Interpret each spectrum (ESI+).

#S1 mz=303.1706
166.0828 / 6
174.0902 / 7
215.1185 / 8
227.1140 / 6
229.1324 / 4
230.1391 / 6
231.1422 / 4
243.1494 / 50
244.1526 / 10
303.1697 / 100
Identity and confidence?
Likely formula C17H22N2O3 ([M+H]+, ion C17H23N2O3+). This scan alone may not settle the call. It comes off at 4.1 min.
Annotated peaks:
- m/z 243.1494 C15H19N2O+
- m/z 229.1324 C14H17N2O+
- m/z 215.1185 C13H15N2O+

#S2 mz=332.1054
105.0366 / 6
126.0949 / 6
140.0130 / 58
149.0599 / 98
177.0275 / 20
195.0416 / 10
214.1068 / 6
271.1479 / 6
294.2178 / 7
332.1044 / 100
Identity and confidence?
Likely formula C18H18ClNO3 ([M+H]+, ion C18H19ClNO3+). This scan alone may not settle the call. It comes off at 4.3 min.
Annotated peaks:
- m/z 332.1044 C18H19ClNO3+ precursor
- m/z 149.0599 C9H9O2+

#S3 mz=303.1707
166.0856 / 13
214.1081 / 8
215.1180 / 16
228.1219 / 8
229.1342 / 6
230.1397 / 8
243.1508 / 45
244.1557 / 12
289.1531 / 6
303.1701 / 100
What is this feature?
Best ion formula, uncertain: C17H23N2O3+. Possibly formed in the source. It comes off at 4.2 min.
Annotated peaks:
- m/z 303.1701 C17H23N2O3+ precursor
- m/z 289.1531 C16H21N2O3+
- m/z 243.1508 C15H19N2O+
- m/z 229.1342 C14H17N2O+
- m/z 215.1180 C13H15N2O+
- m/z 166.0856 C9H12NO2+

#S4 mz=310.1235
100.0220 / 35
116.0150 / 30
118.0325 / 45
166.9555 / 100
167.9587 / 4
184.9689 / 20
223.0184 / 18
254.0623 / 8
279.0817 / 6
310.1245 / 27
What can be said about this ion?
Likely formula C12H24NO4PS ([M+H]+, ion C12H25NO4PS+). It comes off at 4.3 min.
Annotated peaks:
- m/z 310.1245 C12H25NO4PS+ precursor
- m/z 279.0817 C11H20O4PS+
- m/z 254.0623 C8H17NO4PS+
- m/z 223.0184 C7H12O4PS+
- m/z 166.9555 C3H4O4PS+
- m/z 118.0325 C4H8NOS+
- m/z 100.0220 C4H6NS+

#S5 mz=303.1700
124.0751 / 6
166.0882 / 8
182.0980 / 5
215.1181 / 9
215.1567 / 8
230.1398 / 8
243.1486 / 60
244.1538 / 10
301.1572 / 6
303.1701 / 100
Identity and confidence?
Best ion formula, uncertain: C17H23N2O3+. Possibly formed in the source. It comes off at 4.1 min.
Annotated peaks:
- m/z 303.1701 C17H23N2O3+ precursor
- m/z 243.1486 C15H19N2O+
- m/z 215.1181 C13H15N2O+
- m/z 124.0751 C7H10NO+

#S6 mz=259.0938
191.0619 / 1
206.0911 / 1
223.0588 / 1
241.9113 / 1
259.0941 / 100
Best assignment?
Best ion formula, uncertain: C13H16NaO4+. This scan alone may not settle the call. It comes off at 4.1 min.

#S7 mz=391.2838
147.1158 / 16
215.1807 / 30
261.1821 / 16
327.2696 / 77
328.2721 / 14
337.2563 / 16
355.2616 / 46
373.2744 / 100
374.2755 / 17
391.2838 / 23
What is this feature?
[M+H]+ of C24H38O4; a weak lead is 12-Ketolithocholic acid, CC(CCC(=O)O)C1CCC2C3CCC4CC(O)CCC4(C)C3CC(=O)C12C or something close to it. It comes off at 4.6 min.
Structure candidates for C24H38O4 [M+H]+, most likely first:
- 12-Ketolithocholic acid, CC(CCC(=O)O)C1CCC2C3CCC4CC(O)CCC4(C)C3CC(=O)C12C (0.24)
- 3beta-Hydroxy-11-oxo-5beta-cholan-24-oic Acid, CC(CCC(=O)O)C1CCC2C3CCC4CC(O)CCC4(C)C3C(=O)CC12C (0.08)
- 3a,7k-chenodeoxy-cholic-acid, CC(CCC(=O)O)C1CCC2C3C(=O)CC4CC(O)CCC4(C)C3CCC12C (0.05)
- something else (0.63)
Annotated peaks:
- m/z 391.2838 C24H39O4+ precursor
- m/z 373.2744 C24H37O3+
- m/z 355.2616 C24H35O2+
- m/z 327.2696 C23H35O+
- m/z 215.1807 C16H23+

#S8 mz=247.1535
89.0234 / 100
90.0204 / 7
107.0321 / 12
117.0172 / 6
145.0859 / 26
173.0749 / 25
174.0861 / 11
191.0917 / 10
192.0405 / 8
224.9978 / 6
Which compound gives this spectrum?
Likely formula C12H22O5 ([M+H]+, ion C12H23O5+). This scan alone may not settle the call. It comes off at 4.7 min.
Structure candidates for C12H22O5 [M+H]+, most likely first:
- butyl 2-(2-butoxy-2-oxoethoxy)acetate, CCCCOC(=O)COCC(=O)OCCCC (0.14)
- dibutyl (s)-malate, CCCCOC(=O)CC(O)C(=O)OCCCC (0.09)
- something else (0.77)
Annotated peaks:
- m/z 191.0917 C8H15O5+
- m/z 145.0859 C7H13O3+
- m/z 89.0234 C3H5O3+

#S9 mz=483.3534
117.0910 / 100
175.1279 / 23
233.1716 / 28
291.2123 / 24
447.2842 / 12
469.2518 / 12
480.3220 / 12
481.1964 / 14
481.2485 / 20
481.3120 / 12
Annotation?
Tentatively PPG (8), CC(O)COC(C)COC(C)COC(C)COC(C)COC(C)COC(C)COC(C)CO (C24H50O9, [M+H]+). Much of the strong signal is not assigned to this ion. It comes off at 4.3 min.

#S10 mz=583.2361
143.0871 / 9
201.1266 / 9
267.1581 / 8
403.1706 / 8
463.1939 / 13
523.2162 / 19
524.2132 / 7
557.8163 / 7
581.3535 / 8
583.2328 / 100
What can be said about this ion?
Composition C26H40NaO13+; not identified further. This scan alone may not settle the call. It comes off at 4.4 min.

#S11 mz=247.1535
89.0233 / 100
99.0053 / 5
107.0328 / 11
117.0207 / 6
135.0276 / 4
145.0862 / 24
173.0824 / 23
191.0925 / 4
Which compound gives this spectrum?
Likely formula C12H22O5 ([M+H]+, ion C12H23O5+). This scan alone may not settle the call. It comes off at 4.7 min.
Structure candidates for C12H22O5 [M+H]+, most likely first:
- dibutyl (s)-malate, CCCCOC(=O)CC(O)C(=O)OCCCC (0.17)
- butyl 2-(2-butoxy-2-oxoethoxy)acetate, CCCCOC(=O)COCC(=O)OCCCC (0.05)
- something else (0.78)
Annotated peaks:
- m/z 145.0862 C7H13O3+
- m/z 89.0233 C3H5O3+

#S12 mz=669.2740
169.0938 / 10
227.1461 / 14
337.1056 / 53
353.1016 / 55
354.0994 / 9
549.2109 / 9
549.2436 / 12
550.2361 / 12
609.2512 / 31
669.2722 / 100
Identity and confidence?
Best ion formula, uncertain: C30H46NaO15+. This scan alone may not settle the call. It comes off at 4.6 min.
Annotated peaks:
- m/z 669.2722 C30H46NaO15+ precursor
- m/z 609.2512 C28H42NaO13+
- m/z 550.2361 C26H39NaO11+•

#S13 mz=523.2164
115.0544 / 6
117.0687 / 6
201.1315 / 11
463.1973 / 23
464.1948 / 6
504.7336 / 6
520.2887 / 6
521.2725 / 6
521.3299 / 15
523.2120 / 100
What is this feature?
Best ion formula, uncertain: C24H36NaO11+. This scan alone may not settle the call. It comes off at 4.3 min.

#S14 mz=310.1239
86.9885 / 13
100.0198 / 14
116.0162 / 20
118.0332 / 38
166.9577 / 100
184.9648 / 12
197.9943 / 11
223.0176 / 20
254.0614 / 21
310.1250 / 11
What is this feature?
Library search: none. No confident formula. Mass differences fit C4H8 to 254.0614. It comes off at 4.4 min.

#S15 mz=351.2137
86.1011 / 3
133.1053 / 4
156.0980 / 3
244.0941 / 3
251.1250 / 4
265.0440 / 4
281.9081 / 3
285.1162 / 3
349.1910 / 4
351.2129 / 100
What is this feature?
Best ion formula, uncertain: C18H32NaO5+. Another ion of the same compound would help confirm this. It comes off at 4.3 min.

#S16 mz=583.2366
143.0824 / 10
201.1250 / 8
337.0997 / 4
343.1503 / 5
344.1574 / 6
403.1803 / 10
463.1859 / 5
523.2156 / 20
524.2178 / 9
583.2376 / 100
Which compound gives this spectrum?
Best ion formula, uncertain: C28H39O13+. This scan alone may not settle the call. It comes off at 4.4 min.

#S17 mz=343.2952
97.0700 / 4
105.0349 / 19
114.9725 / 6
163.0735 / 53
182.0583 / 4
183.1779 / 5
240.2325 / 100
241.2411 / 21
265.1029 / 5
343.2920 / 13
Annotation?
Best ion formula, uncertain: C19H39N2O3+. This scan alone may not settle the call. It comes off at 4.5 min.
Annotated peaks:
- m/z 343.2920 C19H39N2O3+ precursor
- m/z 240.2325 C15H30NO+

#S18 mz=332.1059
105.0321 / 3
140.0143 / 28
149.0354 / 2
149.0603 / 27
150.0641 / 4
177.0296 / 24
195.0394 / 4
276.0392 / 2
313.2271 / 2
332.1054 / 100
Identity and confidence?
Best ion formula, uncertain: C18H19ClNO3+. This scan alone may not settle the call. It comes off at 4.3 min.

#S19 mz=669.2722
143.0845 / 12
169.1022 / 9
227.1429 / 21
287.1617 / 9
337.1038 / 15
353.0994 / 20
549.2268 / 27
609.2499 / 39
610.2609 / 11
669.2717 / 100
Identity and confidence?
Best ion formula, uncertain: C30H46NaO15+. It comes off at 4.6 min.
Annotated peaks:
- m/z 669.2717 C30H46NaO15+ precursor
- m/z 609.2499 C28H42NaO13+
- m/z 287.1617 C16H24NaO3+
- m/z 227.1429 C16H19O+
- m/z 169.1022 C13H13+

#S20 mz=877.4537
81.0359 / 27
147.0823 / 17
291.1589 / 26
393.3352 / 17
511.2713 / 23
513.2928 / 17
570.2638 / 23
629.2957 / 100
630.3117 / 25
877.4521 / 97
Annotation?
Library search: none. No confident formula. It comes off at 4.3 min.

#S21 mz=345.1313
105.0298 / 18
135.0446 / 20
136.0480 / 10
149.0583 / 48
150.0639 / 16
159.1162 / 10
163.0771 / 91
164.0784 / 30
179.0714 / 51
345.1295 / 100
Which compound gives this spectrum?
Best ion formula, uncertain: C17H22NaO6+. This scan alone may not settle the call. It comes off at 4.3 min.

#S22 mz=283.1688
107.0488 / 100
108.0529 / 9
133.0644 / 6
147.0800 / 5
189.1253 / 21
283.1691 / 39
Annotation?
Likely formula C19H22O2 ([M+H]+, ion C19H23O2+). This scan alone may not settle the call. It comes off at 4.2 min.
Annotated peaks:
- m/z 283.1691 C19H23O2+ precursor
- m/z 147.0800 C10H11O+
- m/z 133.0644 C9H9O+
- m/z 107.0488 C7H7O+

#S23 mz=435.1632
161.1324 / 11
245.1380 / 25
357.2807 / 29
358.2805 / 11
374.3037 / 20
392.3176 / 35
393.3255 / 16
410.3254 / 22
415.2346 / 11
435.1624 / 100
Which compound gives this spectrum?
Best ion formula, uncertain: C20H28NaO9+. This scan alone may not settle the call. It comes off at 4.1 min.

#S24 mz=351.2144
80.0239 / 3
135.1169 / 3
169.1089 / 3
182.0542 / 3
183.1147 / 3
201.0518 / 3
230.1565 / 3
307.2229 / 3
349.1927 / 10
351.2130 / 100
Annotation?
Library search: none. No confident formula. By mass alone: 135.1169 C10H15+, 80.0239 C3H2N3+. It comes off at 4.3 min.

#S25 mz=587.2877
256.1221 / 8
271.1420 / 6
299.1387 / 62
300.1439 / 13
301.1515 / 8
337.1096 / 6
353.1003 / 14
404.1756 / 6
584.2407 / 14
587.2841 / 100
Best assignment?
Best ion formula, uncertain: C33H39N4O6+. It comes off at 4.5 min.
Structure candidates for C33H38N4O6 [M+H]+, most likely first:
- CC=C1C(=Cc2[nH]c(C=c3[nH]c(=CC4=NC(=O)C(CC)=C4C)c(C)c3CCC(=O)O)c(CCC(=O)O)c2C)N=C(O)C1C (0.09)
- C=Cc1c(CC2=NC(=O)C(CCC(=O)O)=C2C)[nH]c(Cc2[nH]c(CC3=NC(=O)C(CCC(=O)O)=C3C)c(C)c2CC)c1C (0.05)
- C=CC1=C(C)C(=Cc2[nH]c(Cc3[nH]c(C=C4NC(=O)C(C=C)=C4C)c(C)c3CCC(O)O)c(CCC(=O)O)c2C)NC1=O (0.03)
- something else (0.83)
Annotated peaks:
- m/z 587.2841 C33H39N4O6+ precursor
- m/z 337.1096 C21H13N4O+
- m/z 301.1515 C12H21N4O5+
- m/z 299.1387 C17H19N2O3+
- m/z 271.1420 C13H21NO5+•
- m/z 256.1221 C15H16N2O2+•

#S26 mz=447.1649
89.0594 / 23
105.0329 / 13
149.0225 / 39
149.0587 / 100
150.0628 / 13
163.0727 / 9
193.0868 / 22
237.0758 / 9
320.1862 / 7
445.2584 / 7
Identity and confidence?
Best ion formula, uncertain: C23H27O9+. This scan alone may not settle the call. It comes off at 4.4 min.

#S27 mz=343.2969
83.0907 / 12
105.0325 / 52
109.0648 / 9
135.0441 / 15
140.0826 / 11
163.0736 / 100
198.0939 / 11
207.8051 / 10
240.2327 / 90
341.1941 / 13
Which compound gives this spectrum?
Best ion formula, uncertain: C19H39N2O3+. This scan alone may not settle the call. It comes off at 4.5 min.

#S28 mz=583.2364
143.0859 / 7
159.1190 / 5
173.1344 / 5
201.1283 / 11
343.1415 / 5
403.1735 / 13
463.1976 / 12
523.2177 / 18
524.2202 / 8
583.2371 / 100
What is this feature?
Composition C26H40NaO13+; not identified further. This scan alone may not settle the call. It comes off at 4.3 min.
Annotated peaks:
- m/z 583.2371 C26H40NaO13+ precursor
- m/z 463.1976 C24H31O9+
- m/z 403.1735 C20H28NaO7+
- m/z 201.1283 C14H17O+
- m/z 143.0859 C11H11+

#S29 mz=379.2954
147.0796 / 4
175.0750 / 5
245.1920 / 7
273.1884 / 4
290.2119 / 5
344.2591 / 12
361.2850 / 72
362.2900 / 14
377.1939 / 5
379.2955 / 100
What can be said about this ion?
Likely formula C22H38N2O3 ([M+H]+, ion C22H39N2O3+). It comes off at 4.2 min.
Annotated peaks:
- m/z 379.2955 C22H39N2O3+ precursor
- m/z 361.2850 C22H37N2O2+
- m/z 344.2591 C22H34NO2+
- m/z 290.2119 C18H28NO2+
- m/z 175.0750 C11H11O2+
- m/z 147.0796 C10H11O+

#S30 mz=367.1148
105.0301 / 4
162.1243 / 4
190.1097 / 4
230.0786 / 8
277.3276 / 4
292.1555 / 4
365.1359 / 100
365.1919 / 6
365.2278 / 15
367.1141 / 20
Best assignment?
Best ion formula, uncertain: C19H20NaO6+. This scan alone may not settle the call. Much of the strong signal is not assigned to this ion. It comes off at 4.3 min.

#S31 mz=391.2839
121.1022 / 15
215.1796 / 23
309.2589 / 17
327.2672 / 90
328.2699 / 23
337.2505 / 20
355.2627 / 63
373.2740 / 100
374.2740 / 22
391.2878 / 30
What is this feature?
[M+H]+ of C24H38O4; a weak lead is 12-Ketolithocholic acid, CC(CCC(=O)O)C1CCC2C3CCC4CC(O)CCC4(C)C3CC(=O)C12C or something close to it. It comes off at 4.7 min.
Structure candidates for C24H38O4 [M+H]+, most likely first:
- 12-Ketolithocholic acid, CC(CCC(=O)O)C1CCC2C3CCC4CC(O)CCC4(C)C3CC(=O)C12C (0.24)
- 3beta-Hydroxy-11-oxo-5beta-cholan-24-oic Acid, CC(CCC(=O)O)C1CCC2C3CCC4CC(O)CCC4(C)C3C(=O)CC12C (0.08)
- 3a,7k-chenodeoxy-cholic-acid, CC(CCC(=O)O)C1CCC2C3C(=O)CC4CC(O)CCC4(C)C3CCC12C (0.05)
- something else (0.63)
Annotated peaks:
- m/z 391.2878 C24H39O4+ precursor
- m/z 373.2740 C24H37O3+
- m/z 355.2627 C24H35O2+
- m/z 327.2672 C23H35O+
- m/z 309.2589 C23H33+
- m/z 215.1796 C16H23+
- m/z 121.1022 C9H13+

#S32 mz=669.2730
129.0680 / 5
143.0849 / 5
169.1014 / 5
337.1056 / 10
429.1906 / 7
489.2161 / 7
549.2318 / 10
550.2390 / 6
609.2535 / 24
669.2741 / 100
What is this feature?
Best ion formula, uncertain: C30H46NaO15+. This scan alone may not settle the call. It comes off at 4.6 min.
Annotated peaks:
- m/z 489.2161 C19H37O14+
- m/z 429.1906 C22H30NaO7+
- m/z 169.1014 C13H13+
- m/z 143.0849 C11H11+

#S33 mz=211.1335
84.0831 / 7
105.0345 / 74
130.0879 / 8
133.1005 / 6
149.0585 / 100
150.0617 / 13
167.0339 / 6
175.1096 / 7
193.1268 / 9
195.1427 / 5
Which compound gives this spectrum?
Composition C12H19O3+; not identified further. This scan alone may not settle the call. It comes off at 4.3 min.

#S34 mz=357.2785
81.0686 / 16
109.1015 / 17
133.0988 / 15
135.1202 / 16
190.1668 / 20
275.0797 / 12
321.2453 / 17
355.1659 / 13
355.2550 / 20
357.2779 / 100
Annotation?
Best ion formula, uncertain: C24H37O2+. It comes off at 4.7 min.

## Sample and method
Source: Homo sapiens
Acquired on: maXis
Run details: material: feces
Dataset: Danone fermentation study
